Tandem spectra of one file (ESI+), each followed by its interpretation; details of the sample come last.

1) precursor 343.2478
173.117,999 [C9H17O3+ (C10H18O2 lost)]
293.211,859 [C18H29O3+ (CH6O2 lost)]
109.101,852 [C8H13+]
193.122,532
155.107,453 [C9H15O2+ (C10H20O3 lost)]
67.055,398 [C5H7+]
71.086,392 [C5H11+]
139.112,390 [C9H15O+]
99.080,382 [C6H11O+]
95.085,350 [C7H11+]
275.200,332 [C18H27O2+ (CH8O3 lost)]
125.096,331 [C8H13O+]
157.122,328 [C9H17O2+ (C10H18O3 lost)]
97.101,310 [C7H13+]
83.086,309 [C6H11+]
81.070,300 [C6H9+]
121.101,254 [C9H13+]
163.112,247 [C11H15O+ (C8H20O4 lost)]
81.034,240 [C5H5O+]
93.070,240 [C7H9+]
211.133,225 [C12H19O3+ (C7H16O2 lost)]
95.049,221 [C6H7O+]
-> Tentatively the lipid FA 18:2;O3 methyl ester (C19H34O5, [M+H]+). Elutes at 3.8 min.

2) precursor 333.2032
333.204,999 [precursor]
99.080,396 [C6H11O+]
71.086,302 [C5H11+]
149.060,228 [C9H9O2+ (C9H21NaO2 lost)]
125.096,204 [C8H13O+]
97.101,172 [C7H13+]
109.065,127 [C7H9O+]
95.085,120 [C7H11+]
315.219,112
173.117,107 [C9H17O3+ (C9H13NaO lost)]
93.070,100 [C7H9+]
81.070,99 [C6H9+]
107.086,86 [C8H11+]
251.200,84 [C16H27O2+ (C2H3NaO2 lost)]
55.055,78 [C4H7+]
109.101,73 [C8H13+]
123.080,70 [C8H11O+]
134.096,67
67.054,67 [C5H7+]
111.080,63 [C7H11O+]
121.101,61 [C9H13+]
279.232,60
-> C18H30NaO4+; most likely C18H30O4 as [M+Na]+. No structure assigned. A better scan would help confirm this. Elutes at 3.8 min.

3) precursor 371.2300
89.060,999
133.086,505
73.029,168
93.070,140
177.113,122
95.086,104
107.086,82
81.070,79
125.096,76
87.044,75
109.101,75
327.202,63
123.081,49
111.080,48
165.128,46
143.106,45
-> Small ions: 133.086 C6H13O3+, 125.096 C8H13O+, 109.101 C8H13+, 107.086 C8H11+, 95.086 C7H11+, 93.070 C7H9+, 89.060 C4H9O2+, 87.044 C4H7O2+, 81.070 C6H9+, 73.029 C3H5O2+. Often a marker: 133.086 (polyethylene glycol unit), 89.060 (polyethylene glycol unit); isomers are possible. Elutes at 3.9 min.

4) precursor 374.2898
81.070,999 [C6H9+]
121.101,885 [C9H13+]
107.085,860 [C8H11+]
275.200,854 [C18H27O2+ (C2H13NO3 lost)]
93.070,813 [C7H9+]
95.085,796 [C7H11+]
195.138,714 [C12H19O2+ (C8H21NO3 lost)]
133.101,689 [C10H13+]
71.049,649 [C4H7O+]
109.101,634 [C8H13+]
119.086,609 [C9H11+]
173.117,566 [C9H17O3+]
67.055,557 [C5H7+]
131.086,480 [C10H11+]
125.096,468 [C8H13O+]
159.117,463 [C12H15+]
227.164,454 [C13H23O3+ (C7H17NO2 lost)]
187.133,436 [C10H19O3+ (C10H21NO2 lost)]
155.107,435 [C9H15O2+]
117.070,420 [C9H9+]
79.054,418 [C6H7+]
249.184,412
-> C20H40NO5+; most likely C20H36O5 as [M+NH4]+. No structure assigned. Elutes at 3.9 min.

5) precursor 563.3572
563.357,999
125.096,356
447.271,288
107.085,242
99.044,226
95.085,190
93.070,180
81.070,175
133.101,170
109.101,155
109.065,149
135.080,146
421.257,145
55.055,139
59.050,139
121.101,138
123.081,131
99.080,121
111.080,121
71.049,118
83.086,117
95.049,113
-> Small ions: 135.080 C9H11O+, 133.101 C10H13+, 125.096 C8H13O+, 123.081 C8H11O+, 121.101 C9H13+, 111.080 C7H11O+, 109.101 C8H13+, 109.065 C7H9O+, 107.085 C8H11+, 99.080 C6H11O+, 99.044 C5H7O2+, 95.085 C7H11+, 95.049 C6H7O+, 93.070 C7H9+, 83.086 C6H11+, 81.070 C6H9+, 71.049 C4H7O+, 59.050 C3H7O+, 55.055 C4H7+. Elutes at 3.9 min.

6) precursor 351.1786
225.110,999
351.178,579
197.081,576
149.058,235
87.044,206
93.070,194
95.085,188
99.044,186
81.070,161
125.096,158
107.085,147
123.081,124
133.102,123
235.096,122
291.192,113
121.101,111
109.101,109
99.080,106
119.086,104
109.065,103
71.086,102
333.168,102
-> Precursor loses H2O to 333.168. Small ions: 133.102 C10H13+, 123.081 C8H11O+, 121.101 C9H13+, 119.086 C9H11+, 109.101 C8H13+, 109.065 C7H9O+, 107.085 C8H11+, 99.080 C6H11O+, 99.044 C5H7O2+, 95.085 C7H11+, 93.070 C7H9+, 87.044 C4H7O2+, 81.070 C6H9+, 71.086 C5H11+. Elutes at 3.8 min.

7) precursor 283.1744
89.060,999 [C4H9O2+ from *CCOCCO]
133.086,427 [C6H13O3+ from *CCOCCOCCO]
239.149,147 [C10H23O6+ (C2H4O lost)]
73.029,136 [C3H5O2+]
95.086,90 [C7H11+ (C5H16O7 lost)]
177.112,78 [C8H17O4+ from *CCOCCOCCOCCO]
107.085,74 [C8H11+ (C4H16O7 lost)]
81.070,74 [C6H9+]
87.044,68 [C4H7O2+ (C8H20O5 lost)]
109.101,59 [C8H13+ (C4H14O7 lost)]
283.176,56 [precursor]
67.055,53 [C5H7+]
121.101,52 [C9H13+ (C3H14O7 lost)]
93.070,47 [C7H9+ (C5H18O7 lost)]
99.044,47 [C5H7O2+ (C7H20O5 lost)]
71.086,47 [C5H11+]
125.096,45 [C8H13O+ (C4H14O6 lost)]
69.070,44 [C5H9+]
99.080,42 [C6H11O+ (C6H16O6 lost)]
135.117,42 [C10H15+ (C2H12O7 lost)]
-> [M+H]+ of C12H26O7, probably Hexaethylene glycol, OCCOCCOCCOCCOCCOCCO. Class: Organooxygen compounds. Elutes at 3.9 min.
Possible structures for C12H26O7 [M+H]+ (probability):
- Hexaethylene glycol, OCCOCCOCCOCCOCCOCCO, p=0.84
- none of these, p=0.16

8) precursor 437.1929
437.192,999 [precursor]
125.096,76 [C8H13O+]
81.070,74 [C6H9+]
107.085,72 [C8H11+]
235.130,70
95.085,68 [C7H11+]
93.070,65 [C7H9+]
109.101,64 [C8H13+]
135.117,47 [C10H15+]
109.065,43 [C7H9O+]
121.101,43 [C9H13+]
149.096,40 [C10H13O+]
55.055,39 [C4H7+]
119.085,38 [C9H11+]
111.080,37 [C7H11O+]
123.080,36 [C8H11O+]
69.070,36 [C5H9+]
99.044,33 [C5H7O2+]
135.080,33 [C9H11O+]
83.049,32 [C5H7O+]
97.065,32 [C6H9O+]
147.117,31 [C11H15+]
-> C21H34KO7+; most likely C21H34O7 as [M+K]+. No structure assigned. Elutes at 3.9 min.

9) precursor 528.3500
125.096,999 [C8H13O+]
99.044,990 [C5H7O2+]
127.112,770 [C8H15O+]
107.085,697 [C8H11+]
95.086,629 [C7H11+]
71.049,574 [C4H7O+]
59.050,570 [C3H7O+]
109.101,566 [C8H13+]
93.070,559 [C7H9+]
133.101,549 [C10H13+]
123.080,544 [C8H11O+]
81.070,525 [C6H9+]
109.065,512 [C7H9O+]
155.107,497 [C9H15O2+]
83.049,471 [C5H7O+]
121.101,452 [C9H13+]
143.107,447 [C8H15O2+]
85.065,435 [C5H9O+]
183.101,418 [C10H15O3+]
137.096,415 [C9H13O+]
163.112,402 [C11H15O+]
147.117,376 [C11H15+]
-> C28H50NO8+; most likely C28H46O8 as [M+NH4]+. No structure assigned. Elutes at 3.8 min.

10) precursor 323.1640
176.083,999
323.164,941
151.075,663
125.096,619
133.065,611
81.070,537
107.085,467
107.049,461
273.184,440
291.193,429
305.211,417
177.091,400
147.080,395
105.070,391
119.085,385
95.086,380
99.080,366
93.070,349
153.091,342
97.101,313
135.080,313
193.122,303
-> Candidate ion formulas, none certain: C21H23O3+, score 0.70. Assuming C21H23O3+: peaks explained: 193.122 C12H17O2+, 177.091 C11H13O2+, 153.091 C9H13O2+, 151.075 C9H11O2+, 147.080 C10H11O+, 135.080 C9H11O+, 133.065 C9H9O+, 125.096 C8H13O+, 119.085 C9H11+, 107.085 C8H11+, 107.049 C7H7O+, 105.070 C8H9+, 99.080 C6H11O+, 97.101 C7H13+, 95.086 C7H11+, 93.070 C7H9+, 81.070 C6H9+. Elutes at 4.0 min.

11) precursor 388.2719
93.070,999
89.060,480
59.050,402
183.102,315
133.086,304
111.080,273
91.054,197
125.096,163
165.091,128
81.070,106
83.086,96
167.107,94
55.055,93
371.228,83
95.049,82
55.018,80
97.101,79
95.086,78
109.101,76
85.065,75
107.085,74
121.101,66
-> Small ions: 133.086 C6H13O3+, 125.096 C8H13O+, 121.101 C9H13+, 111.080 C7H11O+, 109.101 C8H13+, 107.085 C8H11+, 97.101 C7H13+, 95.086 C7H11+, 95.049 C6H7O+, 93.070 C7H9+, 91.054 C7H7+, 89.060 C4H9O2+, 85.065 C5H9O+, 83.086 C6H11+, 81.070 C6H9+, 59.050 C3H7O+, 55.055 C4H7+, 55.018 C3H3O+. Often a marker: 133.086 (polyethylene glycol unit), 91.054 (benzyl or tropylium), 89.060 (polyethylene glycol unit); isomers are possible. Elutes at 3.9 min.

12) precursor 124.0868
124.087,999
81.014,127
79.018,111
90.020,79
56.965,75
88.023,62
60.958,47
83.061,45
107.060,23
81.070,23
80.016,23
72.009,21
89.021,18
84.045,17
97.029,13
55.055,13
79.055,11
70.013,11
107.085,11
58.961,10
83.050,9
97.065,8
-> Ion formula probably C6H10N3+. Elutes at 3.9 min.

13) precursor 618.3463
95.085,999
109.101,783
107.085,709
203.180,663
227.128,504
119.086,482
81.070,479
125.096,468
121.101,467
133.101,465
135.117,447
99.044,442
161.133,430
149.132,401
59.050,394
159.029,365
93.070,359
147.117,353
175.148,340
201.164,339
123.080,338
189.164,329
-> Small ions: 161.133 C12H17+, 149.132 C11H17+, 147.117 C11H15+, 135.117 C10H15+, 133.101 C10H13+, 125.096 C8H13O+, 121.101 C9H13+, 119.086 C9H11+, 109.101 C8H13+, 107.085 C8H11+, 99.044 C5H7O2+, 95.085 C7H11+, 93.070 C7H9+, 81.070 C6H9+, 59.050 C3H7O+. Candidate ion formulas, none certain: C30H52NO12+, score 0.23. Elutes at 3.8 min.

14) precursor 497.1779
497.178,999 [precursor]
129.052,276 [C4H10NaO3+]
277.068,239 [C12H14NaO6+]
97.065,155 [C6H9O+]
95.086,121 [C7H11+]
107.086,113 [C8H11+]
121.101,97 [C9H13+]
81.070,94 [C6H9+]
109.101,93 [C8H13+]
109.065,86 [C7H9O+]
233.078,84 [C11H14NaO4+]
375.140,81 [C18H24NaO7+ (C7H6O2 lost)]
125.096,79 [C8H13O+]
99.044,69 [C5H7O2+]
119.086,69 [C9H11+]
93.070,67 [C7H9+]
133.101,66 [C10H13+]
123.080,65 [C8H11O+]
381.316,61
83.049,59 [C5H7O+]
177.127,58 [C12H17O+]
149.096,54 [C10H13O+]
-> Ion formula probably C25H30NaO9+. Elutes at 3.8 min.

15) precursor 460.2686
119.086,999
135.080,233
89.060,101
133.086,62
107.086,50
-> Candidate ion formulas, none certain: C26H38NO6+, score 0.82. Assuming C26H38NO6+: fragment formulas: 135.080 C9H11O+, 119.086 C9H11+, 107.086 C8H11+. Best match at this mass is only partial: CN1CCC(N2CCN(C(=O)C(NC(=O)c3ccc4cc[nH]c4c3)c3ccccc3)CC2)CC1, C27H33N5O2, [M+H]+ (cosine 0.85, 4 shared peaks). Elutes at 3.9 min.

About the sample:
Source given for the study: environmental samples
Mass spectrometer: Q Exactive
Preparation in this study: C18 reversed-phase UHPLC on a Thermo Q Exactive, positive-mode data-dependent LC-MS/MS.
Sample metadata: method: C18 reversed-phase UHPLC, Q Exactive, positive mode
Data set: EMP 500 Metabolomics
Accession: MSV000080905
